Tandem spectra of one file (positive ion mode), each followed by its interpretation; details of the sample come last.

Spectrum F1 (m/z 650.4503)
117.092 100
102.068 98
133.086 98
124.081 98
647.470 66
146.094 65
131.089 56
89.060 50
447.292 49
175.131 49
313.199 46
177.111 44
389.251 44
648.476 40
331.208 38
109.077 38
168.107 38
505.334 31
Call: Low-mass fragments fit 117.092 C6H13O2+, 109.077 C6H9N2+, 89.060 C4H9O2+. Retention 7.6 min.

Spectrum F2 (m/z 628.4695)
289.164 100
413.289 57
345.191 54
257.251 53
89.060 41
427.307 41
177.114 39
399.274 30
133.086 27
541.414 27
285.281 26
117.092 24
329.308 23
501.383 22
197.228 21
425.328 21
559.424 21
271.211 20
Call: Low-mass fragments fit 89.060 C4H9O2+. Retention 11.2 min.

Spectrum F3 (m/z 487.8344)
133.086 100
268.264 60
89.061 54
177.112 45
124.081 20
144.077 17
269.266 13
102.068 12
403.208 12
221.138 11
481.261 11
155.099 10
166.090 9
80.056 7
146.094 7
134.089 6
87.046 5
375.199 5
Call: Low-mass fragments fit 144.077 C5H10N3O2+. Retention 7.6 min.

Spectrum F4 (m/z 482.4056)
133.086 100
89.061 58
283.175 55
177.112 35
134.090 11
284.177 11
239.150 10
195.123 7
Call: Likely formula C25H52O7 ([M+NH4]+, ion C25H56NO7+). Class: Organooxygen compounds. Retention 8.2 min.
Candidates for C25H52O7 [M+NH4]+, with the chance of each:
  CCCCCCCCCCCCCOCCOCCOCCOCCOCCOCCO 0.27
  CCCCCCCCCCCC(C)OCCOCCOCCOCCOCCOCCO (in silico) 0.08
  other 0.65
Fragment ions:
  283.175 = C12H27O7+
  239.150 = C10H23O6+
  195.123 = C8H19O5+

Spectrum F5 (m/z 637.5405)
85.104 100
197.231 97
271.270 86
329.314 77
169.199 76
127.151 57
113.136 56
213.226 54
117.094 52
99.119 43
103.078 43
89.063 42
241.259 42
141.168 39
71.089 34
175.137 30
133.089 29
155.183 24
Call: Best ion formula, uncertain: C39H73O6+. Another ion of the same compound would help confirm this. Some main peaks are unassigned, so the spectrum may be mixed. Retention 9.8 min.

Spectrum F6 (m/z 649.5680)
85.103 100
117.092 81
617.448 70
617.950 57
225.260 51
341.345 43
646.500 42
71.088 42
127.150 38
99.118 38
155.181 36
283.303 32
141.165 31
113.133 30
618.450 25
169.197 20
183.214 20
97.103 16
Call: Low-mass fragments fit 117.092 C6H13O2+, 113.133 C8H17+. Retention 11.2 min.

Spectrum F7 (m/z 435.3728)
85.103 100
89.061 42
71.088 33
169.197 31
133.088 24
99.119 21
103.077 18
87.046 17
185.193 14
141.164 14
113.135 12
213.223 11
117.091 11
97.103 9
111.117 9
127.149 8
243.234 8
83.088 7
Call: Low-mass fragments fit 141.164 C10H21+, 117.091 C6H13O2+, 111.117 C8H15+. Retention 8.5 min.

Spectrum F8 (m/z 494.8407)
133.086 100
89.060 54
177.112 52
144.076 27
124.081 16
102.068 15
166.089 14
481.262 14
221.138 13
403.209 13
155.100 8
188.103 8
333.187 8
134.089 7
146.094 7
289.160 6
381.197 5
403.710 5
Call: Low-mass fragments fit 144.076 C5H10N3O2+. Retention 8.0 min.

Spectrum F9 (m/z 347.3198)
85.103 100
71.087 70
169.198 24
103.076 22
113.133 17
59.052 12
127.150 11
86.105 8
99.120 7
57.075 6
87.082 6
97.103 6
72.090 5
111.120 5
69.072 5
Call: Low-mass fragments fit 113.133 C8H17+, 103.076 C5H11O2+. Retention 8.6 min.

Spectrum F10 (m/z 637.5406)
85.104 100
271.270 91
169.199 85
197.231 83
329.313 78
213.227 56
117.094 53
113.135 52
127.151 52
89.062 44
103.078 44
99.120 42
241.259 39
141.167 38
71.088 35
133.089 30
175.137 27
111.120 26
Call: Best ion formula, uncertain: C39H73O6+. Another ion of the same compound would help confirm this. Some main peaks are unassigned, so the spectrum may be mixed. Retention 9.8 min.

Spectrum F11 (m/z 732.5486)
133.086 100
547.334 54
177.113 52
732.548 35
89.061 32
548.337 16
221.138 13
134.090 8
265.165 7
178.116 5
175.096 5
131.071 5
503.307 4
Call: Likely formula C36H74O13 ([M+NH4]+, ion C36H78NO13+). Class: Organooxygen compounds. Retention 7.7 min.
Candidates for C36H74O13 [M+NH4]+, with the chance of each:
  CCCCCCCCCCCCOCCOCCOCCOCCOCCOCCOCCOCCOCCOCCOCCOCCO 0.24
  CCCCCCCCCCC(C)OCCOCCOCCOCCOCCOCCOCCOCCOCCOCCOCCOCCO (in silico) 0.04
  other 0.72
Fragment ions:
  732.548 = C36H78NO13+ precursor
  547.334 = C24H51O13+
  503.307 = C22H47O12+
  265.165 = C12H25O6+
  175.096 = C8H15O4+
  89.061 = C4H9O2+

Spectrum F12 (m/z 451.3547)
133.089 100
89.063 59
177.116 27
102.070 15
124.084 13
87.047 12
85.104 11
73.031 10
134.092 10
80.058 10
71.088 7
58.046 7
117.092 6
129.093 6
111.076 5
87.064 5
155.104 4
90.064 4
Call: Composition C29H48NaO2+; not identified further. Another ion of the same compound would help confirm this. Some main peaks are unassigned, so the spectrum may be mixed. Retention 9.4 min.

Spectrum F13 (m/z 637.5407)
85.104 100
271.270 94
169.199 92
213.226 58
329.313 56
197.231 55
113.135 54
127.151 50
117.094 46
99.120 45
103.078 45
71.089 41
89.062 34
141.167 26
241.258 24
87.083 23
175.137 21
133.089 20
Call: Best ion formula, uncertain: C39H73O6+. Another ion of the same compound would help confirm this. Some main peaks are unassigned, so the spectrum may be mixed. Retention 9.8 min.

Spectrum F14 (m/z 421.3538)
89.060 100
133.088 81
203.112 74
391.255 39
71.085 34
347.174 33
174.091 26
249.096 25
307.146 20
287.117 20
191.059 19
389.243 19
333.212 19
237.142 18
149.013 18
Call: Low-mass fragments fit 89.060 C4H9O2+, 71.085 C5H11+. Retention 8.2 min.

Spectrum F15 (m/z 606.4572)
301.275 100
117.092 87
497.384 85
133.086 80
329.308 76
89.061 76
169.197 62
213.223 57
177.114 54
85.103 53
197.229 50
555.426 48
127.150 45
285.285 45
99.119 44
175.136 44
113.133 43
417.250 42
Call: Low-mass fragments fit 113.133 C8H17+. Retention 11.3 min.

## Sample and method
Source given for the study: food metagenome
Mass spectrometer: maXis
Method: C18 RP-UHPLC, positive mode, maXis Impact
Extract: ethanol
Study: GFOP - Food - Plate8 normalLQ
